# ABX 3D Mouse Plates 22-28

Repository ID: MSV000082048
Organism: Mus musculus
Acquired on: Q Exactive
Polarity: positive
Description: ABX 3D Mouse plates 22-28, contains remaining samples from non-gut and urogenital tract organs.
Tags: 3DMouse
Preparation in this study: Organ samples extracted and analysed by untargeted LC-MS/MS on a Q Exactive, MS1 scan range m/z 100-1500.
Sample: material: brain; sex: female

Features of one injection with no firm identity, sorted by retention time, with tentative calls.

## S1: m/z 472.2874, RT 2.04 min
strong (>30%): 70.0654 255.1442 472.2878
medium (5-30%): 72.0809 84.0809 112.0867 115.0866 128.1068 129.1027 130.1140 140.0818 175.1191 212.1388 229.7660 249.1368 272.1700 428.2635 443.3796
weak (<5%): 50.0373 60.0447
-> Best ion formula, uncertain: C20H38N7O6+.
Fragment ions: 60.0447: C2H6NO+ | 70.0654: C4H8N+ | 72.0809: C4H10N+ | 84.0809: C5H10N+ | 112.0867: C5H10N3+ | 115.0866: C5H11N2O+ | 128.1068: C7H14NO+ | 129.1027: C6H13N2O+ | 140.0818: C6H10N3O+ | 175.1191: C6H15N4O2+ | 212.1388: C10H18N3O2+ | 255.1442: C11H19N4O3+ | 472.2878: precursor

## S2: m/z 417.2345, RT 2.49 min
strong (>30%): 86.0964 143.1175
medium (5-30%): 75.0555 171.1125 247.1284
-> Best ion formula, uncertain: C18H33N4O7+.
Fragment ions: 75.0555: C2H7N2O+ | 86.0964: C5H12N+ | 143.1175: C7H15N2O+ | 171.1125: C8H15N2O2+ | 247.1284: C10H19N2O5+ loss of C8H14N2O2

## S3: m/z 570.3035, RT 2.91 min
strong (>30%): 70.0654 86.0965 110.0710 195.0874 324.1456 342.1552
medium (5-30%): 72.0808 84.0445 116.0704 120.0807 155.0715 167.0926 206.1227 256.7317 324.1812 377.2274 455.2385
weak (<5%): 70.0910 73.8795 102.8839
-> Fragments with one fitting formula: 167.0926 C7H11N4O+, 120.0807 C8H10N+, 116.0704 C5H10NO2+, 110.0710 C5H8N3+, 86.0965 C5H12N+, 84.0445 C4H6NO+, 72.0808 C4H10N+, 70.0654 C4H8N+. Possible markers: 110.0710 (histidine immonium), 86.0965 (leucine or isoleucine immonium), 70.0654 (proline immonium).

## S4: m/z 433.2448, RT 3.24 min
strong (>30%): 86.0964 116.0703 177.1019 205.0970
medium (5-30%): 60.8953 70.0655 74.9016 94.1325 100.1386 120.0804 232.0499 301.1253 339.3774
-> Candidate ion formulas, none certain: C20H38N2O6P+ 0.11. Fragments with one fitting formula: 120.0804 C8H10N+, 116.0703 C5H10NO2+, 86.0964 C5H12N+, 70.0655 C4H8N+. Possible markers: 86.0964 (leucine or isoleucine immonium).

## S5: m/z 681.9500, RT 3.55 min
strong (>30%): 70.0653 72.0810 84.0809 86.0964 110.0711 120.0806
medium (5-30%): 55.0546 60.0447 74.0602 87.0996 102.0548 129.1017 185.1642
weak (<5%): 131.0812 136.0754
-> Fragments with one fitting formula: 129.1017 C6H13N2O+, 120.0806 C8H10N+, 110.0711 C5H8N3+, 102.0548 C4H8NO2+, 86.0964 C5H12N+, 84.0809 C5H10N+, 74.0602 C3H8NO+, 72.0810 C4H10N+, 70.0653 C4H8N+, 60.0447 C2H6NO+, 55.0546 C4H7+. Possible markers: 120.0806 (phenylalanine immonium), 110.0711 (histidine immonium), 86.0964 (leucine or isoleucine immonium).

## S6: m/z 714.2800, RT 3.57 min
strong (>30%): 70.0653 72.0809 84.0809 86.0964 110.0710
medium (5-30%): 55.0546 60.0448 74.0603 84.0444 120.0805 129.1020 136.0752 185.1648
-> Fragments with one fitting formula: 136.0752 C8H10NO+, 129.1020 C6H13N2O+, 120.0805 C8H10N+, 110.0710 C5H8N3+, 86.0964 C5H12N+, 84.0809 C5H10N+, 84.0444 C4H6NO+, 74.0603 C3H8NO+, 72.0809 C4H10N+, 70.0653 C4H8N+, 60.0448 C2H6NO+, 55.0546 C4H7+. Possible markers: 120.0805 (phenylalanine immonium), 110.0710 (histidine immonium), 86.0964 (leucine or isoleucine immonium).

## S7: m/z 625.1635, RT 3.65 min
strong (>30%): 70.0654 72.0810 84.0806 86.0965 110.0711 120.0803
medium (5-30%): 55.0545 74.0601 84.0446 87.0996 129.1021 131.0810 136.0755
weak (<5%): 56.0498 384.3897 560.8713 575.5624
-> Fragments with one fitting formula: 136.0755 C8H10NO+, 131.0810 C5H11N2O2+, 129.1021 C6H13N2O+, 120.0803 C8H10N+, 110.0711 C5H8N3+, 86.0965 C5H12N+, 84.0806 C5H10N+, 84.0446 C4H6NO+, 74.0601 C3H8NO+, 72.0810 C4H10N+, 70.0654 C4H8N+, 55.0545 C4H7+. Possible markers: 120.0803 (phenylalanine immonium), 110.0711 (histidine immonium), 86.0965 (leucine or isoleucine immonium).

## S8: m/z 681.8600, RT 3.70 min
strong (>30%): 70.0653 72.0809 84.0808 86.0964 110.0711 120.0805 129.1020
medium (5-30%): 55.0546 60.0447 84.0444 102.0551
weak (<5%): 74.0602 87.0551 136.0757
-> Fragments with one fitting formula: 129.1020 C6H13N2O+, 120.0805 C8H10N+, 110.0711 C5H8N3+, 102.0551 C4H8NO2+, 86.0964 C5H12N+, 84.0808 C5H10N+, 84.0444 C4H6NO+, 72.0809 C4H10N+, 70.0653 C4H8N+, 60.0447 C2H6NO+, 55.0546 C4H7+. Possible markers: 120.0805 (phenylalanine immonium), 110.0711 (histidine immonium), 86.0964 (leucine or isoleucine immonium).

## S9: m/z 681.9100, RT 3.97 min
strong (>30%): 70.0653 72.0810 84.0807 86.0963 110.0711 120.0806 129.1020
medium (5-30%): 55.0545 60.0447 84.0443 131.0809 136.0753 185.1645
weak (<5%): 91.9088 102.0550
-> Fragments with one fitting formula: 136.0753 C8H10NO+, 131.0809 C5H11N2O2+, 129.1020 C6H13N2O+, 120.0806 C8H10N+, 110.0711 C5H8N3+, 86.0963 C5H12N+, 84.0807 C5H10N+, 84.0443 C4H6NO+, 72.0810 C4H10N+, 70.0653 C4H8N+, 60.0447 C2H6NO+, 55.0545 C4H7+. Possible markers: 120.0806 (phenylalanine immonium), 110.0711 (histidine immonium), 86.0963 (leucine or isoleucine immonium).

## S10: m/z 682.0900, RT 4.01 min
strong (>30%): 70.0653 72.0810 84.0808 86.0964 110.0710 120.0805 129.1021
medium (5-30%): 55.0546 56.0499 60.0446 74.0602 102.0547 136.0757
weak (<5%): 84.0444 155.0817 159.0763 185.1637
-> Fragments with one fitting formula: 136.0757 C8H10NO+, 129.1021 C6H13N2O+, 120.0805 C8H10N+, 110.0710 C5H8N3+, 102.0547 C4H8NO2+, 86.0964 C5H12N+, 84.0808 C5H10N+, 74.0602 C3H8NO+, 72.0810 C4H10N+, 70.0653 C4H8N+, 60.0446 C2H6NO+, 56.0499 C3H6N+, 55.0546 C4H7+. Possible markers: 120.0805 (phenylalanine immonium), 110.0710 (histidine immonium), 86.0964 (leucine or isoleucine immonium).

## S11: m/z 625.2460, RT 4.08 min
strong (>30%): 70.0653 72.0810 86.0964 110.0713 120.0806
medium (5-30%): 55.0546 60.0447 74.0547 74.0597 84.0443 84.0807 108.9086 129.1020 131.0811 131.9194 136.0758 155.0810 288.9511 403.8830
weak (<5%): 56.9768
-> Fragments with one fitting formula: 155.0810 C7H11N2O2+, 136.0758 C8H10NO+, 131.0811 C5H11N2O2+, 129.1020 C6H13N2O+, 120.0806 C8H10N+, 110.0713 C5H8N3+, 86.0964 C5H12N+, 84.0807 C5H10N+, 84.0443 C4H6NO+, 74.0597 C3H8NO+, 72.0810 C4H10N+, 70.0653 C4H8N+, 60.0447 C2H6NO+, 55.0546 C4H7+. Possible markers: 120.0806 (phenylalanine immonium), 110.0713 (histidine immonium), 86.0964 (leucine or isoleucine immonium).

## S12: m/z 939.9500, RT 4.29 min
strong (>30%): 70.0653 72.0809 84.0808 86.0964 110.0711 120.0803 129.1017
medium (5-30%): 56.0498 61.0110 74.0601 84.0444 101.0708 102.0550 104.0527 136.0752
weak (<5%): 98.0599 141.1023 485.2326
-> Fragments with one fitting formula: 136.0752 C8H10NO+, 129.1017 C6H13N2O+, 120.0803 C8H10N+, 110.0711 C5H8N3+, 102.0550 C4H8NO2+, 101.0708 C4H9N2O+, 86.0964 C5H12N+, 84.0808 C5H10N+, 84.0444 C4H6NO+, 74.0601 C3H8NO+, 72.0809 C4H10N+, 70.0653 C4H8N+, 56.0498 C3H6N+. Possible markers: 120.0803 (phenylalanine immonium), 110.0711 (histidine immonium), 86.0964 (leucine or isoleucine immonium).

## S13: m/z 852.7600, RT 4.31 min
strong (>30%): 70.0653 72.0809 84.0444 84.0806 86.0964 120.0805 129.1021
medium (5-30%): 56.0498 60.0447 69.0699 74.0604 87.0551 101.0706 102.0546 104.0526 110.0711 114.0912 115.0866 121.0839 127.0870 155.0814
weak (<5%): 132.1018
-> Fragments with one fitting formula: 155.0814 C7H11N2O2+, 129.1021 C6H13N2O+, 127.0870 C6H11N2O+, 120.0805 C8H10N+, 115.0866 C5H11N2O+, 114.0912 C6H12NO+, 110.0711 C5H8N3+, 102.0546 C4H8NO2+, 101.0706 C4H9N2O+, 87.0551 C3H7N2O+, 86.0964 C5H12N+, 84.0806 C5H10N+, 84.0444 C4H6NO+, 74.0604 C3H8NO+, 72.0809 C4H10N+, 70.0653 C4H8N+, 69.0699 C5H9+, 60.0447 C2H6NO+, 56.0498 C3H6N+. Possible markers: 120.0805 (phenylalanine immonium), 110.0711 (histidine immonium), 86.0964 (leucine or isoleucine immonium).

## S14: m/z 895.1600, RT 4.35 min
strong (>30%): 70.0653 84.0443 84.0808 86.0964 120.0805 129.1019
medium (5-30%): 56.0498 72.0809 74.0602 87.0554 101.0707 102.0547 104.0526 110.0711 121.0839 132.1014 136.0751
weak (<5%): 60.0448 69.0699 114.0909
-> Fragments with one fitting formula: 132.1014 C6H14NO2+, 129.1019 C6H13N2O+, 120.0805 C8H10N+, 110.0711 C5H8N3+, 102.0547 C4H8NO2+, 101.0707 C4H9N2O+, 87.0554 C3H7N2O+, 86.0964 C5H12N+, 84.0808 C5H10N+, 84.0443 C4H6NO+, 74.0602 C3H8NO+, 72.0809 C4H10N+, 70.0653 C4H8N+, 56.0498 C3H6N+. Possible markers: 120.0805 (phenylalanine immonium), 110.0711 (histidine immonium), 86.0964 (leucine or isoleucine immonium).

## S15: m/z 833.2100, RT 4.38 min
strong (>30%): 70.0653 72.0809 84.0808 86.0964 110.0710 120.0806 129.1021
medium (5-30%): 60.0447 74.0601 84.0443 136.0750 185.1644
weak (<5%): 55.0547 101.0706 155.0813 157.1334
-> Fragments with one fitting formula: 129.1021 C6H13N2O+, 120.0806 C8H10N+, 110.0710 C5H8N3+, 86.0964 C5H12N+, 84.0808 C5H10N+, 84.0443 C4H6NO+, 74.0601 C3H8NO+, 72.0809 C4H10N+, 70.0653 C4H8N+, 60.0447 C2H6NO+. Possible markers: 120.0806 (phenylalanine immonium), 110.0710 (histidine immonium), 86.0964 (leucine or isoleucine immonium).

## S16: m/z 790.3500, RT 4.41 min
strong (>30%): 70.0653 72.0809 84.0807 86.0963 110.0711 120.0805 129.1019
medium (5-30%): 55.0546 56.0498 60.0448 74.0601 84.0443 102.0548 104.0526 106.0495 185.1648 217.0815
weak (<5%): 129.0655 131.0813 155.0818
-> Fragments with one fitting formula: 129.1019 C6H13N2O+, 120.0805 C8H10N+, 110.0711 C5H8N3+, 106.0495 C3H8NO3+, 102.0548 C4H8NO2+, 86.0963 C5H12N+, 84.0807 C5H10N+, 84.0443 C4H6NO+, 74.0601 C3H8NO+, 72.0809 C4H10N+, 70.0653 C4H8N+, 60.0448 C2H6NO+, 56.0498 C3H6N+, 55.0546 C4H7+. Possible markers: 120.0805 (phenylalanine immonium), 110.0711 (histidine immonium), 86.0963 (leucine or isoleucine immonium).

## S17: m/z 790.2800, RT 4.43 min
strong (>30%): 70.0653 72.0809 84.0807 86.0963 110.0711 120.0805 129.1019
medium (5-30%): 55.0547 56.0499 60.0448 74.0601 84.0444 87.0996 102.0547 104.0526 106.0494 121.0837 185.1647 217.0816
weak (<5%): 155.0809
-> Fragments with one fitting formula: 129.1019 C6H13N2O+, 120.0805 C8H10N+, 110.0711 C5H8N3+, 106.0494 C3H8NO3+, 102.0547 C4H8NO2+, 86.0963 C5H12N+, 84.0807 C5H10N+, 84.0444 C4H6NO+, 74.0601 C3H8NO+, 72.0809 C4H10N+, 70.0653 C4H8N+, 60.0448 C2H6NO+, 56.0499 C3H6N+, 55.0547 C4H7+. Possible markers: 120.0805 (phenylalanine immonium), 110.0711 (histidine immonium), 86.0963 (leucine or isoleucine immonium).

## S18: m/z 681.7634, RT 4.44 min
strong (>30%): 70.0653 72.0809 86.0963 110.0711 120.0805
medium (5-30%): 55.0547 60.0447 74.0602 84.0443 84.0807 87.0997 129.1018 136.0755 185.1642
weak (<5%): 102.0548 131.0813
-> Fragments with one fitting formula: 136.0755 C8H10NO+, 129.1018 C6H13N2O+, 120.0805 C8H10N+, 110.0711 C5H8N3+, 86.0963 C5H12N+, 84.0807 C5H10N+, 84.0443 C4H6NO+, 74.0602 C3H8NO+, 72.0809 C4H10N+, 70.0653 C4H8N+, 60.0447 C2H6NO+, 55.0547 C4H7+. Possible markers: 120.0805 (phenylalanine immonium), 110.0711 (histidine immonium), 86.0963 (leucine or isoleucine immonium).

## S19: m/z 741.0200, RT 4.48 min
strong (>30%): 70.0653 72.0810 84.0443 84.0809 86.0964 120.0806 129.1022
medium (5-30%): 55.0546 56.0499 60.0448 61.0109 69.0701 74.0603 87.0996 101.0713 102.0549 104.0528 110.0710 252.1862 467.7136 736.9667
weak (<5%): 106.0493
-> Fragments with one fitting formula: 129.1022 C6H13N2O+, 120.0806 C8H10N+, 110.0710 C5H8N3+, 102.0549 C4H8NO2+, 101.0713 C4H9N2O+, 86.0964 C5H12N+, 84.0809 C5H10N+, 84.0443 C4H6NO+, 74.0603 C3H8NO+, 72.0810 C4H10N+, 70.0653 C4H8N+, 69.0701 C5H9+, 60.0448 C2H6NO+, 56.0499 C3H6N+, 55.0546 C4H7+. Possible markers: 120.0806 (phenylalanine immonium), 110.0710 (histidine immonium), 86.0964 (leucine or isoleucine immonium).

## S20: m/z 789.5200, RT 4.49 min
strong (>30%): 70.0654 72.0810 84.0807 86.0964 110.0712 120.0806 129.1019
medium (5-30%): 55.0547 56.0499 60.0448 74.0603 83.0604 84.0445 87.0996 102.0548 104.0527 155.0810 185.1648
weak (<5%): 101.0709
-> Fragments with one fitting formula: 155.0810 C7H11N2O2+, 129.1019 C6H13N2O+, 120.0806 C8H10N+, 110.0712 C5H8N3+, 102.0548 C4H8NO2+, 86.0964 C5H12N+, 84.0807 C5H10N+, 84.0445 C4H6NO+, 83.0604 C4H7N2+, 74.0603 C3H8NO+, 72.0810 C4H10N+, 70.0654 C4H8N+, 60.0448 C2H6NO+, 56.0499 C3H6N+, 55.0547 C4H7+. Possible markers: 120.0806 (phenylalanine immonium), 110.0712 (histidine immonium), 86.0964 (leucine or isoleucine immonium).

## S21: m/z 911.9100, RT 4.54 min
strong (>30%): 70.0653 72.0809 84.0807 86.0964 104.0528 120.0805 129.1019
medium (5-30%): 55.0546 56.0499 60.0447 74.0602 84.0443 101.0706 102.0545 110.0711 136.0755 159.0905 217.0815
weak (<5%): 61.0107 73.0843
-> Fragments with one fitting formula: 136.0755 C8H10NO+, 129.1019 C6H13N2O+, 120.0805 C8H10N+, 110.0711 C5H8N3+, 102.0545 C4H8NO2+, 101.0706 C4H9N2O+, 86.0964 C5H12N+, 84.0807 C5H10N+, 84.0443 C4H6NO+, 74.0602 C3H8NO+, 72.0809 C4H10N+, 70.0653 C4H8N+, 60.0447 C2H6NO+, 56.0499 C3H6N+, 55.0546 C4H7+. Possible markers: 120.0805 (phenylalanine immonium), 110.0711 (histidine immonium), 86.0964 (leucine or isoleucine immonium).

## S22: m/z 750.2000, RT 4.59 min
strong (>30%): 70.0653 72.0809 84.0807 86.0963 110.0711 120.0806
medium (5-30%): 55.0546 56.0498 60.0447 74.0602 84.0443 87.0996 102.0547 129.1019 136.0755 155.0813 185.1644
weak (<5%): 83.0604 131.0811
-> Fragments with one fitting formula: 155.0813 C7H11N2O2+, 136.0755 C8H10NO+, 129.1019 C6H13N2O+, 120.0806 C8H10N+, 110.0711 C5H8N3+, 102.0547 C4H8NO2+, 86.0963 C5H12N+, 84.0807 C5H10N+, 84.0443 C4H6NO+, 74.0602 C3H8NO+, 72.0809 C4H10N+, 70.0653 C4H8N+, 60.0447 C2H6NO+, 56.0498 C3H6N+, 55.0546 C4H7+. Possible markers: 120.0806 (phenylalanine immonium), 110.0711 (histidine immonium), 86.0963 (leucine or isoleucine immonium).
